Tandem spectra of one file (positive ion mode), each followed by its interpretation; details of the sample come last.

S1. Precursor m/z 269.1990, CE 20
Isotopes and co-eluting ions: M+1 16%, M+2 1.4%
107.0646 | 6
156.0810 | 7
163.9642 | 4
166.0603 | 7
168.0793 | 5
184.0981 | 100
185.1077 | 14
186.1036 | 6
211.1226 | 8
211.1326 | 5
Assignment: [M+H]+ of C18H24N2, probably 6PPD, CC(C)CC(C)Nc1ccc(Nc2ccccc2)cc1. Likely class: Organonitrogen compounds. RT = 40 s.
Possible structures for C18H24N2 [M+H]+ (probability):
  6PPD, CC(C)CC(C)Nc1ccc(Nc2ccccc2)cc1: 0.74
  N-(4-Methylpentan-2-yl)-N-phenylbenzene-1,4-diamine, CC(C)CC(C)N(c1ccccc1)c1ccc(N)cc1: 0.16
  other: 0.10

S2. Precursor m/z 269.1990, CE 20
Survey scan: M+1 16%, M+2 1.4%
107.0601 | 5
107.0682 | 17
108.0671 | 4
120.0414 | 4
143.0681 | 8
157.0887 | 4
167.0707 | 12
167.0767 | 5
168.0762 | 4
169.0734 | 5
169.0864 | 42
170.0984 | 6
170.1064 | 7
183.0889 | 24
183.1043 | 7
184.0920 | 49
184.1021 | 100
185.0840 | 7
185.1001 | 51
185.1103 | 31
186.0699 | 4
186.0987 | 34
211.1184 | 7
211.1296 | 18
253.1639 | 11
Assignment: Ion formula probably C18H25N2+. Some main peaks are unassigned, so the spectrum may be mixed. RT = 39 s

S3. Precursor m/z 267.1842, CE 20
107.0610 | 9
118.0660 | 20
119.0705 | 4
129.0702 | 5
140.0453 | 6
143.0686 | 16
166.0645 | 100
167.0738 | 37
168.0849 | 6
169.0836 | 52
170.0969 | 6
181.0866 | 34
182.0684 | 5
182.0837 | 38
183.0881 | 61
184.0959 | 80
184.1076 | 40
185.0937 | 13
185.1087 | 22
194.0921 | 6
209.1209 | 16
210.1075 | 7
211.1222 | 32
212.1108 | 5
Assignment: Losses from the precursor: C4H8 to 211.1222. Ion C18H23N2+, likely [M+H]+ of C18H22N2; structure open. Likely class: Organonitrogen compounds. This scan alone may not settle the call. RT = 47 s.
Possible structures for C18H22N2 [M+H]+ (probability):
  4-N-hex-5-en-2-yl-1-N-phenylbenzene-1,4-diamine, C=CCCC(C)Nc1ccc(Nc2ccccc2)cc1: 0.17
  1-N-cyclohexyl-4-N-phenylbenzene-1,4-diamine, c1ccc(Nc2ccc(NC3CCCCC3)cc2)cc1: 0.06
  other: 0.77

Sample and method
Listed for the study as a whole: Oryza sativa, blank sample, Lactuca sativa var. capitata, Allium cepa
MS platform: Waters Xevo G2 Q-Tof
Sample: organism: Cucumis melo; tissue: leaf, stem; growth med: soil (promix and vermiculite); cultivar: Samuki shirouri
Title: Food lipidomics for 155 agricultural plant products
